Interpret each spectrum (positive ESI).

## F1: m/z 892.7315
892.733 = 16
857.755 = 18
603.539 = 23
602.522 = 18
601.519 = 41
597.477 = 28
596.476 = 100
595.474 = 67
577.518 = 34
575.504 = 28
The ion is C57H98NO6+. Likely class: Glycerolipids. A better scan would help confirm this. (p = 0.96). tR 7.4 min. Energy setting: 20.
Peak formulas, by exact mass: m/z 575.504 C37H67O4+; m/z 577.518 C37H69O4+; m/z 595.474 C39H63O4+; m/z 601.519 C39H69O4+; m/z 892.733 C57H98NO6+ (precursor)

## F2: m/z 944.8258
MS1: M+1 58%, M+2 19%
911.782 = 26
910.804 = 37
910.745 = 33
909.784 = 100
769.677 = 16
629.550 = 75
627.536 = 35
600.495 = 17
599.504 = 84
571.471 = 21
Tentative composition C59H110NO7+. A better scan would help confirm this. (p = 0.84). tR 7.5 min. Energy setting: 20.
Peak formulas, by exact mass: m/z 571.471 C37H63O4+; m/z 599.504 C39H67O4+; m/z 627.536 C41H71O4+; m/z 629.550 C41H73O4+; m/z 910.804 C59H106O6+•

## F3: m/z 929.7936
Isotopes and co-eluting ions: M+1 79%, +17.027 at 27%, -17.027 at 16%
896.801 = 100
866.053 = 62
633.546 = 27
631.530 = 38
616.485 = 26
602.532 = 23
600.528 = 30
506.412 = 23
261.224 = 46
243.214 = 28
Tentative composition C62H105O5+. tR 7.5 min. Energy setting: 20.

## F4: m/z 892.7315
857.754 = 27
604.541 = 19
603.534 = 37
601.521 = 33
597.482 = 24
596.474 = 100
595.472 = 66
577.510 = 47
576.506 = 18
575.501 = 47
The ion is C57H98NO6+. A better scan would help confirm this. tR 7.5 min. Energy setting: 20.

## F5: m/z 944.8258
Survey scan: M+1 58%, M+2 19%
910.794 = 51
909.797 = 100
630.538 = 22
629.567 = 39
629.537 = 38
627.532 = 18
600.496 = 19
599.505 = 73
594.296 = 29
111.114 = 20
Tentative composition C59H110NO7+. tR 7.5 min. Energy setting: 20.
Peak formulas, by exact mass: m/z 599.505 C39H67O4+; m/z 627.532 C41H71O4+; m/z 629.537 C37H73O7+; m/z 909.797 C59H105O6+ (loss of H2O + NH3); m/z 910.794 C59H106O6+•

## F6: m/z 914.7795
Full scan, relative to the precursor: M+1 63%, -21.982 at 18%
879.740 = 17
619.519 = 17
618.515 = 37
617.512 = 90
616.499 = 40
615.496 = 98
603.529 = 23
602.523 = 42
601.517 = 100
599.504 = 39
Tentative composition C57H104NO7+. tR 7.5 min. Energy setting: 20.
Peak formulas, by exact mass: m/z 599.504 C39H67O4+; m/z 601.517 C39H69O4+; m/z 615.496 C39H67O5+; m/z 617.512 C39H69O5+; m/z 879.740 C57H99O6+ (loss of H2O + NH3)

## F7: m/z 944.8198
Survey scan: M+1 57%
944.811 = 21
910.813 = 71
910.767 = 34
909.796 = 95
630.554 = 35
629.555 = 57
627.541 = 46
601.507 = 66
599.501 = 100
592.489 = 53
Tentative composition C59H110NO7+. A better scan would help confirm this. (p = 0.84). tR 7.5 min. Energy setting: 20.
Peak formulas, by exact mass: m/z 599.501 C39H67O4+; m/z 909.796 C59H105O6+ (loss of H2O + NH3)

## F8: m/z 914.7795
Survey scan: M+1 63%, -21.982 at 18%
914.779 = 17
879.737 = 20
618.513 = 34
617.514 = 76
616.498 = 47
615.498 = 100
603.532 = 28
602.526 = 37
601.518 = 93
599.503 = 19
Tentative composition C57H104NO7+. tR 7.5 min. Energy setting: 20.
Peak formulas, by exact mass: m/z 599.503 C39H67O4+; m/z 601.518 C39H69O4+; m/z 602.526 C39H70O4+•; m/z 603.532 C39H71O4+; m/z 615.498 C39H67O5+; m/z 617.514 C39H69O5+; m/z 914.779 C57H104NO7+ (precursor)

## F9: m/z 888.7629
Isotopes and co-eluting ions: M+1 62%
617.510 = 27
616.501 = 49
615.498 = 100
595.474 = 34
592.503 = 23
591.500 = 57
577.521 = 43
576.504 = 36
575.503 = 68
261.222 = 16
Tentative composition C55H102NO7+. tR 7.5 min. Energy setting: 20.
Peak formulas, by exact mass: m/z 261.222 C18H29O+; m/z 575.503 C37H67O4+; m/z 577.521 C37H69O4+; m/z 591.500 C37H67O5+; m/z 615.498 C39H67O5+; m/z 617.510 C39H69O5+

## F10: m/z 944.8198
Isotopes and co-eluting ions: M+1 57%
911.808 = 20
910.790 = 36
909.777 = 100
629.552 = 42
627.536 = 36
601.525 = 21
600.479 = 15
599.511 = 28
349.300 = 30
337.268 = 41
Tentative composition C59H110NO7+. A better scan would help confirm this. (p = 0.84). tR 7.5 min. Energy setting: 20.
Peak formulas, by exact mass: m/z 349.300 C22H39NO2+•; m/z 627.536 C41H71O4+; m/z 629.552 C41H73O4+; m/z 910.790 C58H104NO6+ (loss of CH6O)

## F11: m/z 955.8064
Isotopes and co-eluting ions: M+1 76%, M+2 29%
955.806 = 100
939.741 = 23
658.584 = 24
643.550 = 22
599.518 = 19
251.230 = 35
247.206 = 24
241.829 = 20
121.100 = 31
The ion is C59H107N2O7+. Another ion of the same compound would help confirm this. tR 7.5 min. Energy setting: 20.

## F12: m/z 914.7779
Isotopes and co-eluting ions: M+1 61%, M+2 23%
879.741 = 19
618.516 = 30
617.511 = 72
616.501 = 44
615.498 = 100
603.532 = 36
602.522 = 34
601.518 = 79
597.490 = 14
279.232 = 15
Tentative composition C57H104NO7+. tR 7.5 min. Energy setting: 20.
Peak formulas, by exact mass: m/z 279.232 C18H31O2+; m/z 597.490 C39H65O4+; m/z 601.518 C39H69O4+; m/z 603.532 C39H71O4+; m/z 615.498 C39H67O5+; m/z 617.511 C39H69O5+; m/z 879.741 C57H99O6+ (loss of H2O + NH3)

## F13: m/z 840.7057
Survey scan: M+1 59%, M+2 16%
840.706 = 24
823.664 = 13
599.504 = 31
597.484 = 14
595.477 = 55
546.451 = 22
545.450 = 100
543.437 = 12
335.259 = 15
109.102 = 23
The ion is C53H94NO6+. tR 7.5 min. Energy setting: 20.

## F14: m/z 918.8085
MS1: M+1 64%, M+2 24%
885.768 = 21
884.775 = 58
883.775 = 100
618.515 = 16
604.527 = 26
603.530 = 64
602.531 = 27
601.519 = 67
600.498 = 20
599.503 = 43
The ion is C57H108NO7+. A better scan would help confirm this. (p = 0.96). tR 7.6 min. Energy setting: 20.
Peak formulas, by exact mass: m/z 601.519 C39H69O4+; m/z 883.775 C57H103O6+ (loss of H2O + NH3); m/z 884.775 C56H102NO6+ (loss of CH6O)

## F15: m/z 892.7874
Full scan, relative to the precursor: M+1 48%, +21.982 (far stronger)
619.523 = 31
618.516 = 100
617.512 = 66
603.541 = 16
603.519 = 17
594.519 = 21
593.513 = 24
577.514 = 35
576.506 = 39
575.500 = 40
Tentative composition C55H106NO7+. A better scan would help confirm this. Some main peaks are unassigned, so the spectrum may be mixed. tR 7.6 min. Energy setting: 20.

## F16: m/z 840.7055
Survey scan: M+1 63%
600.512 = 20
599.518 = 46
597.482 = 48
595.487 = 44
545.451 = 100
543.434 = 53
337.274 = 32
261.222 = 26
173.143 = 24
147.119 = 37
The ion is C53H94NO6+. A better scan would help confirm this. tR 7.6 min. Energy setting: 20.

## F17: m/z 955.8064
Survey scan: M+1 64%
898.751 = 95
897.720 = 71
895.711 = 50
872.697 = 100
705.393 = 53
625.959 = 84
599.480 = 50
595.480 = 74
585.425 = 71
Tentative composition C59H107N2O7+. Another ion of the same compound would help confirm this. tR 7.6 min. Energy setting: 20.

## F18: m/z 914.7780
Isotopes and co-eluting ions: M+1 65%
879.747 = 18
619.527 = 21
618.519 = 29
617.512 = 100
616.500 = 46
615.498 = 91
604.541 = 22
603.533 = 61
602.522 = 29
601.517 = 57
Tentative composition C57H104NO7+. tR 7.6 min. Energy setting: 20.
Peak formulas, by exact mass: m/z 601.517 C39H69O4+; m/z 603.533 C39H71O4+; m/z 604.541 C39H72O4+•; m/z 615.498 C39H67O5+; m/z 617.512 C39H69O5+; m/z 618.519 C39H70O5+•; m/z 619.527 C39H71O5+; m/z 879.747 C57H99O6+ (loss of H2O + NH3)

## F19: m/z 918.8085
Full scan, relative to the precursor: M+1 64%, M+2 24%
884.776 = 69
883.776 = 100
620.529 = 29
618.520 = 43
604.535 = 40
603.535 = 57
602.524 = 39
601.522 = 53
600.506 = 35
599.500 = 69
C57H108NO7+; most likely C57H104O7 as [M+NH4]+. No structure assigned. (p = 0.97). tR 7.6 min. Energy setting: 20.
Peak formulas, by exact mass: m/z 601.522 C39H69O4+; m/z 602.524 C39H70O4+•; m/z 603.535 C39H71O4+; m/z 618.520 C39H70O5+•; m/z 883.776 C57H103O6+ (loss of H2O + NH3)

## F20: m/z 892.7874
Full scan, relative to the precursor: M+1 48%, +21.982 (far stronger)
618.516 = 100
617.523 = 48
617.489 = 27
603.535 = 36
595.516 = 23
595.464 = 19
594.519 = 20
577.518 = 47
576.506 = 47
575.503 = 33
Tentative composition C55H106NO7+. A better scan would help confirm this. tR 7.6 min. Energy setting: 20.

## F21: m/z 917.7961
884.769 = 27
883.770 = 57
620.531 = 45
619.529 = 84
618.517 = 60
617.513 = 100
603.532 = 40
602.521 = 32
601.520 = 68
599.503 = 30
The ion is C57H106NO7+. Likely class: Glycerolipids. What was isolated is the M+1 isotope of that ion. (p = 0.98). tR 7.6 min. Energy setting: 20.

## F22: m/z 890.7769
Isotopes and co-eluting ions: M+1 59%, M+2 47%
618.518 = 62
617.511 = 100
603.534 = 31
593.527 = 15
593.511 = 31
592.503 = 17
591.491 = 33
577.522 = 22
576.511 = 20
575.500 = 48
Tentative composition C55H104NO7+. tR 7.6 min. Energy setting: 20.
Peak formulas, by exact mass: m/z 575.500 C37H67O4+; m/z 576.511 C37H68O4+•; m/z 577.522 C37H69O4+; m/z 592.503 C37H68O5+•; m/z 593.511 C37H69O5+; m/z 603.534 C39H71O4+; m/z 617.511 C39H69O5+; m/z 618.518 C39H70O5+•

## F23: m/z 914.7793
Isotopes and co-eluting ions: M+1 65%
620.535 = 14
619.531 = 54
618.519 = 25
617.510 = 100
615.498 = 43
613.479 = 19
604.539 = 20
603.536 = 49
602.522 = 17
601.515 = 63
Tentative composition C57H104NO7+. tR 7.6 min. Energy setting: 20.
Peak formulas, by exact mass: m/z 601.515 C39H69O4+; m/z 603.536 C39H71O4+; m/z 613.479 C39H65O5+; m/z 615.498 C39H67O5+; m/z 617.510 C39H69O5+; m/z 618.519 C39H70O5+•; m/z 619.531 C39H71O5+

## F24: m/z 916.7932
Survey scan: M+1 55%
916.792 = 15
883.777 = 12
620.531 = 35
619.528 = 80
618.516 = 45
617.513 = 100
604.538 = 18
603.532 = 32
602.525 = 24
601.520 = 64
Tentative composition C57H106NO7+. tR 7.6 min. Energy setting: 20.
Peak formulas, by exact mass: m/z 601.520 C39H69O4+; m/z 603.532 C39H71O4+; m/z 617.513 C39H69O5+; m/z 619.528 C39H71O5+; m/z 916.792 C57H106NO7+ (precursor)

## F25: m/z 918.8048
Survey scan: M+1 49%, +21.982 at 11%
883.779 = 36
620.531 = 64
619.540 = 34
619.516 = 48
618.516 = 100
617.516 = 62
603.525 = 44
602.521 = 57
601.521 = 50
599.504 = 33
The ion is C57H108NO7+. Likely class: Glycerolipids. A better scan would help confirm this. (p = 0.96). tR 7.6 min. Energy setting: 20.
Peak formulas, by exact mass: m/z 601.521 C39H69O4+; m/z 603.525 C38H69NO4+•; m/z 617.516 C39H69O5+; m/z 619.516 C38H69NO5+•; m/z 883.779 C57H103O6+ (loss of H2O + NH3)

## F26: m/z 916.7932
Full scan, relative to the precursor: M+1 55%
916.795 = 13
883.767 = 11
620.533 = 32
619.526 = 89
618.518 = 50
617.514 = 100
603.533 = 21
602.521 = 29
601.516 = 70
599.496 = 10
Tentative composition C57H106NO7+. tR 7.6 min. Energy setting: 20.
Peak formulas, by exact mass: m/z 601.516 C39H69O4+; m/z 603.533 C39H71O4+; m/z 617.514 C39H69O5+; m/z 618.518 C39H70O5+•; m/z 619.526 C39H71O5+; m/z 883.767 C56H101NO6+•; m/z 916.795 C57H106NO7+ (precursor)

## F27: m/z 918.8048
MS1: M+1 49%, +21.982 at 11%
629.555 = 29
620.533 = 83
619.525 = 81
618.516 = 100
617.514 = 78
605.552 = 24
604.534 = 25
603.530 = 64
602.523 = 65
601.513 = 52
The ion is C57H108NO7+. A better scan would help confirm this. tR 7.6 min. Energy setting: 20.

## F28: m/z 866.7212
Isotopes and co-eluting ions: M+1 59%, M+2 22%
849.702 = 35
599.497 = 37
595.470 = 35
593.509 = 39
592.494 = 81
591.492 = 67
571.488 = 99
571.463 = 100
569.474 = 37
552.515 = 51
Tentative composition C55H96NO6+. A better scan would help confirm this. tR 7.6 min. Energy setting: 20.

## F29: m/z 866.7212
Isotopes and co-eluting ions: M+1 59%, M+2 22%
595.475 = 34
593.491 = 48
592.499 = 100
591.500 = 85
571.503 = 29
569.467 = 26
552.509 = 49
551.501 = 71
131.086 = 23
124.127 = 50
Tentative composition C55H96NO6+. Likely class: Glycerolipids. (p = 0.89). tR 7.7 min. Energy setting: 20.
Peak formulas, by exact mass: m/z 131.086 C10H11+; m/z 551.501 C35H67O4+; m/z 591.500 C37H67O5+; m/z 593.491 C40H65O3+; m/z 595.475 C39H63O4+

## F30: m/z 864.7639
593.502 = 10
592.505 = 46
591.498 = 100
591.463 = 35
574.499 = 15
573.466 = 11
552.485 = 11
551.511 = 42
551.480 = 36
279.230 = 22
Tentative composition C53H102NO7+. tR 7.7 min. Energy setting: 20.

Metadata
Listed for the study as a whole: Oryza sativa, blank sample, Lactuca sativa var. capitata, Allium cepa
Mass spectrometer: Waters Xevo G2 Q-Tof
Run details: cultivar: Tanbaguro; organism: Glycine max; tissue: seed
Title: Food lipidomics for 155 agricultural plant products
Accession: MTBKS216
